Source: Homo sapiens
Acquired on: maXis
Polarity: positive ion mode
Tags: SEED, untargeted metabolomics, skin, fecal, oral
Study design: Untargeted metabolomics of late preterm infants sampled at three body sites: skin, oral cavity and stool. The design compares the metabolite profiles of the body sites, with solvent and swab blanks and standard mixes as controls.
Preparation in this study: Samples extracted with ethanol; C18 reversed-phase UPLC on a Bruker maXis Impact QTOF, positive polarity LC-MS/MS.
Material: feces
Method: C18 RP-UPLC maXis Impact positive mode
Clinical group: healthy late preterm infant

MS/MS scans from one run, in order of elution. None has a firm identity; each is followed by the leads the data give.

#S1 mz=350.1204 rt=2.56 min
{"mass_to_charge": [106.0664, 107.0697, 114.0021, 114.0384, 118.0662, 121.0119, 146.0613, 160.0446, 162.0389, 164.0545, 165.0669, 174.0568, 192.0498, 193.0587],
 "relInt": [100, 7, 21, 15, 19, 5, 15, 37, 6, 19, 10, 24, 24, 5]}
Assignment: [M+H]+ of C16H19N3O4S; probably Ampicillin, CC1(C)SC2C(NC(=O)C(N)c3ccccc3)C(=O)N2C1C(=O)O or a near isomer. A better scan would help confirm this. Confidence 0.86.
Peaks: 106.0664: C7H8N+ | 114.0021: C4H4NOS+ | 114.0384: C5H8NS+ | 118.0662: C8H8N+ | 121.0119: C7H5S+ | 146.0613: C9H8NO+ | 160.0446: C6H10NO2S+ | 162.0389: C9H8NS+ | 164.0545: C9H10NS+ | 165.0669: C8H9N2O2+ | 174.0568: C10H8NO2+ | 192.0498: C10H10NOS+
Ranked candidates for C16H19N3O4S [M+H]+: Ampicillin, CC1(C)SC2C(NC(=O)C(N)c3ccccc3)C(=O)N2C1C(=O)O, p=0.86 | not listed, p=0.14

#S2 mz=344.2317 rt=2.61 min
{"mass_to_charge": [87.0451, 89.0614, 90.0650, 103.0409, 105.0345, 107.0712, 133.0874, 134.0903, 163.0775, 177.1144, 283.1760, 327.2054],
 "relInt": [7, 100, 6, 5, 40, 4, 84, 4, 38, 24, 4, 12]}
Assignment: Likely heptaethylene glycol, OCCOCCOCCOCCOCCOCCOCCO (C14H30O8, [M+NH4]+). A better scan would help confirm this. Confidence 0.81.
Peaks: 87.0451: C4H7O2+ | 89.0614: C4H9O2+ from *CCOCCO | 103.0409: C4H7O3+ | 105.0345: C7H5O+ | 107.0712: C4H11O3+ from *OCCOCCO | 133.0874: C6H13O3+ from *CCOCCOCCO | 163.0775: C10H11O2+ | 177.1144: C8H17O4+ from *CCOCCOCCOCCO | 283.1760: C12H27O7+ from *OCCOCCOCCOCCOCCOCCO | 327.2054: C14H31O8+ (NH3 lost)
Ranked candidates for C14H30O8 [M+NH4]+: heptaethylene glycol, OCCOCCOCCOCCOCCOCCOCCO, p=0.81 | not listed, p=0.19

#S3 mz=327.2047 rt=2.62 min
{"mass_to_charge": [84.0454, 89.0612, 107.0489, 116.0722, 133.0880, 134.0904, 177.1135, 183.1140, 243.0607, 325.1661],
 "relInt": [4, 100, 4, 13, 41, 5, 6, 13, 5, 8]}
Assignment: [M+H]+ of C14H30O8; best candidate, uncertain: heptaethylene glycol, OCCOCCOCCOCCOCCOCCOCCO. A better scan would help confirm this. Confidence 0.59.
Peaks: 89.0612: C4H9O2+ | 107.0489: C7H7O+ | 133.0880: C6H13O3+ | 177.1135: C8H17O4+
Ranked candidates for C14H30O8 [M+H]+: heptaethylene glycol, OCCOCCOCCOCCOCCOCCOCCO, p=0.59 | not listed, p=0.41

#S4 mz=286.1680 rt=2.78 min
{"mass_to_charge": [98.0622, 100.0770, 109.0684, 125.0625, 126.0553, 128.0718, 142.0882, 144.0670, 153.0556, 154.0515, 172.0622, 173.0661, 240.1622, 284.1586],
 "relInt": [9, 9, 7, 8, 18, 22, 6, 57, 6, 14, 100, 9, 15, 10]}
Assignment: Ion formula probably C14H24NO5+. A better scan would help confirm this. Confidence 0.65.
Peaks: 98.0622: C5H8NO+ | 100.0770: C5H10NO+ | 126.0553: C6H8NO2+ | 128.0718: C6H10NO2+ | 142.0882: C7H12NO2+ | 144.0670: C6H10NO3+ | 153.0556: C8H9O3+ | 154.0515: C7H8NO3+ | 172.0622: C7H10NO4+ | 240.1622: C13H22NO3+ (CH2O2 lost)

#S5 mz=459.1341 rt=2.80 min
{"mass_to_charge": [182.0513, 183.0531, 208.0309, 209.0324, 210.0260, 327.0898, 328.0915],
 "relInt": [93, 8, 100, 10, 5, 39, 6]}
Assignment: [M+H]+ of C16H22N6O8S; best candidate, uncertain: CSc1nc(NC(=O)NC(C(=O)O)C(C)O)c2ncn(C3OC(CO)C(O)C3O)c2n1. A better scan would help confirm this. Confidence 0.58.
Peaks: 327.0898: C11H15N6O4S+
Ranked candidates for C16H22N6O8S [M+H]+: CSc1nc(NC(=O)NC(C(=O)O)C(C)O)c2ncn(C3OC(CO)C(O)C3O)c2n1, p=0.58 | not listed, p=0.42

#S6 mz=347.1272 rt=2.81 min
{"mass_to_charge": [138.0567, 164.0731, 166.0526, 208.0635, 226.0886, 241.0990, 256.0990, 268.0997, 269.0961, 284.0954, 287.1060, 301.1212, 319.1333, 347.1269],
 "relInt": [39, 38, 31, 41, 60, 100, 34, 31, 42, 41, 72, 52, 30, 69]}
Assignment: C17H19N2O6+; most likely C17H18N2O6 as [M+H]+. No structure assigned. A better scan would help confirm this. Confidence 0.71.
Peaks: 138.0567: C7H8NO2+ | 164.0731: C9H10NO2+ | 226.0886: C14H12NO2+ | 241.0990: C14H13N2O2+ | 256.0990: C15H14NO3+ (C2H5NO3 lost) | 268.0997: C16H14NO3+ (CH5NO3 lost) | 269.0961: C15H13N2O3+ (C2H6O3 lost) | 284.0954: C16H14NO4+ (CH5NO2 lost) | 287.1060: C15H15N2O4+ (C2H4O2 lost) | 301.1212: C16H17N2O4+ (CH2O2 lost) | 319.1333: C16H19N2O5+ (CO lost) | 347.1269: C17H19N2O6+ precursor

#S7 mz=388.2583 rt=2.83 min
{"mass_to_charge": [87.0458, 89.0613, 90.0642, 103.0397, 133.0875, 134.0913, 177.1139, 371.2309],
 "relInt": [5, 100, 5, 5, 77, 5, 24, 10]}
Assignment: Likely Octaethylene glycol, OCCOCCOCCOCCOCCOCCOCCOCCO (C16H34O9, [M+NH4]+). A better scan would help confirm this. Confidence 0.70.
Peaks: 87.0458: C4H7O2+ | 89.0613: C4H9O2+ from *CCOCCO | 103.0397: C4H7O3+ | 133.0875: C6H13O3+ from *CCOCCOCCO | 177.1139: C8H17O4+ from *CCOCCOCCOCCO | 371.2309: C16H35O9+ (NH3 lost)
Ranked candidates for C16H34O9 [M+NH4]+: Octaethylene glycol, OCCOCCOCCOCCOCCOCCOCCOCCO, p=0.70 | not listed, p=0.30

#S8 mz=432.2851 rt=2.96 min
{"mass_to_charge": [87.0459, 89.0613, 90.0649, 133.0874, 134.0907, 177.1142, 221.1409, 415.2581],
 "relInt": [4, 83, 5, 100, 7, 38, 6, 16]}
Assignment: Likely Nonaethylene glycol, OCCOCCOCCOCCOCCOCCOCCOCCOCCO (C18H38O10, [M+NH4]+). Likely class: Organooxygen compounds. Confidence 0.88.
Peaks: 87.0459: C4H7O2+ | 89.0613: C4H9O2+ from *CCOCCO | 133.0874: C6H13O3+ from *CCOCCOCCO | 177.1142: C8H17O4+ from *CCOCCOCCOCCO | 221.1409: C10H21O5+ from *CCOCCOCCOCCOCCO | 415.2581: C18H39O10+ (NH3 lost)
Ranked candidates for C18H38O10 [M+NH4]+: Nonaethylene glycol, OCCOCCOCCOCCOCCOCCOCCOCCOCCO, p=0.88 | not listed, p=0.12

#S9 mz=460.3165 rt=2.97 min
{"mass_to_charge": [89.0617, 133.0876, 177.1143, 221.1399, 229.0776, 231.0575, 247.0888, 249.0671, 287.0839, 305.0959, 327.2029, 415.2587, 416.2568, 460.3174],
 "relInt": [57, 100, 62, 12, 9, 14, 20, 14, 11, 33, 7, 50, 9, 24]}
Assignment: Ion formula probably C20H46NO10+. A better scan would help confirm this. Confidence 0.64.
Peaks: 89.0617: C4H9O2+ | 133.0876: C6H13O3+ | 177.1143: C8H17O4+ | 221.1399: C10H21O5+ | 327.2029: C14H31O8+ | 415.2587: C18H39O10+ (C2H7N lost) | 460.3174: C20H46NO10+ precursor
Ranked candidates for C20H42O10 [M+NH4]+: PEG-10EO, CCOCCOCCOCCOCCOCCOCCOCCOCCOCCO, p=0.09 | CCC(O)COCCOCCOCCOCCOCCOCCOCCOCCO, p=0.03 | not listed, p=0.88

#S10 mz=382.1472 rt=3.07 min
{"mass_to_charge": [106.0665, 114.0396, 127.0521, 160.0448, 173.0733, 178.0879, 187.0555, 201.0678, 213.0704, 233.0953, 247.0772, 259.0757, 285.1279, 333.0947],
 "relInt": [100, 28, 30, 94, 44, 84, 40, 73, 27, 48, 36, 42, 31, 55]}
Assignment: Ion formula probably C17H24N3O5S+. A better scan would help confirm this. Confidence 0.74.
Peaks: 106.0665: C7H8N+ | 114.0396: C5H8NS+ | 127.0521: C5H7N2O2+ | 160.0448: C6H10NO2S+ | 178.0879: C10H12NO2+ | 201.0678: C11H9N2O2+ | 213.0704: C9H13N2O2S+ | 333.0947: C16H17N2O4S+ (CH7NO lost)

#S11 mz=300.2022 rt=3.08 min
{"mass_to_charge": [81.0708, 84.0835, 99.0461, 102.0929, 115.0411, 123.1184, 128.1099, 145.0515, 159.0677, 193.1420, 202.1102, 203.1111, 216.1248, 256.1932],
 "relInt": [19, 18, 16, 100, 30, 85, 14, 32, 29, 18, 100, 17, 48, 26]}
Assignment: Probably not a sample metabolite as such: magnesium adduct ion, MgC12H31NO4Na+. Confidence 0.56.

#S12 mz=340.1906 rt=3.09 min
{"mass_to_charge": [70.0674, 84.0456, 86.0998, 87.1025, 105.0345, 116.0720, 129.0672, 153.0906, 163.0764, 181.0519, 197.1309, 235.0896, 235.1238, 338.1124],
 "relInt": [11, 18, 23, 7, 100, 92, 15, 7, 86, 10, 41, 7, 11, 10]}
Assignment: C16H26N3O5+; most likely C16H25N3O5 as [M+H]+. No structure assigned. Confidence 0.74.
Peaks: 70.0674: C4H8N+ | 84.0456: C4H6NO+ | 105.0345: C7H5O+ | 116.0720: C5H10NO2+ | 129.0672: C5H9N2O2+ | 163.0764: C10H11O2+ | 181.0519: C9H9O4+ | 197.1309: C10H17N2O2+
Ranked candidates for C16H25N3O5 [M+H]+: CCC(C)C(NC(=O)C1CCC(=O)N1)C(=O)N1CCCC1C(=O)O, p=0.33 | CC(C)CC(NC(=O)C1CCC(=O)N1)C(=O)N1CCCC1C(=O)O, p=0.09 | not listed, p=0.58

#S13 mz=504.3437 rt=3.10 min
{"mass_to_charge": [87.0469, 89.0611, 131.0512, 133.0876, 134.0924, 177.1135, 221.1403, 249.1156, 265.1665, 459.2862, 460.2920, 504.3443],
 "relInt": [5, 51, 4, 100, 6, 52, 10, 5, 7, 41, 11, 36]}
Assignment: [M+NH4]+ of C22H46O11; best candidate, uncertain: CCOCCOCCOCCOCCOCCOCCOCCOCCOCCOCCO. A better scan would help confirm this. Confidence 0.55.
Peaks: 89.0611: C4H9O2+ | 131.0512: C9H7O+ | 133.0876: C6H13O3+ | 177.1135: C8H17O4+ | 221.1403: C10H21O5+ | 265.1665: C12H25O6+ | 459.2862: C20H43O11+ (C2H7N lost) | 504.3443: C22H50NO11+ precursor
Ranked candidates for C22H46O11 [M+NH4]+: CCOCCOCCOCCOCCOCCOCCOCCOCCOCCOCCO, p=0.55 | OCCOCCOCCOCCOCCCCOCCOCCOCCOCCOCCO, p=0.03 | not listed, p=0.42

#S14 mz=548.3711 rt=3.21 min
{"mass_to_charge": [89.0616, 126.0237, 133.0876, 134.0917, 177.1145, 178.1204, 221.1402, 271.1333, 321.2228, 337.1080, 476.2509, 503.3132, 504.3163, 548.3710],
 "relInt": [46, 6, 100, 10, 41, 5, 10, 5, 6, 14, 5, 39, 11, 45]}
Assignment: Ion formula probably C24H54NO12+. A better scan would help confirm this. Confidence 0.72.
Peaks: 89.0616: C4H9O2+ | 133.0876: C6H13O3+ | 177.1145: C8H17O4+ | 221.1402: C10H21O5+ | 271.1333: C17H19O3+ | 503.3132: C22H47O12+ (C2H7N lost) | 548.3710: C24H54NO12+ precursor
Ranked candidates for C24H50O12 [M+NH4]+: CCOCCOCCOCCOCCOCCOCCOCCOCCOCCOCCOCCO (in silico), p=0.10 | not listed, p=0.90

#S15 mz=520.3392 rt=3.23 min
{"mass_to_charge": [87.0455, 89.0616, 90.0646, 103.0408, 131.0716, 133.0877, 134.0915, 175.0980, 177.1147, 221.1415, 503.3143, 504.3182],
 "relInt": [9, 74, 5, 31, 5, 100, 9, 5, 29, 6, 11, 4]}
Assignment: Likely undecaethylene glycol, OCCOCCOCCOCCOCCOCCOCCOCCOCCOCCOCCO (C22H46O12, [M+NH4]+). Confidence 0.84.
Peaks: 87.0455: C4H7O2+ | 89.0616: C4H9O2+ from *CCOCCO | 103.0408: C4H7O3+ | 131.0716: C6H11O3+ | 133.0877: C6H13O3+ from *CCOCCOCCO | 175.0980: C8H15O4+ | 177.1147: C8H17O4+ from *CCOCCOCCOCCO | 503.3143: C22H47O12+ (NH3 lost)
Ranked candidates for C22H46O12 [M+NH4]+: undecaethylene glycol, OCCOCCOCCOCCOCCOCCOCCOCCOCCOCCOCCO, p=0.84 | not listed, p=0.16
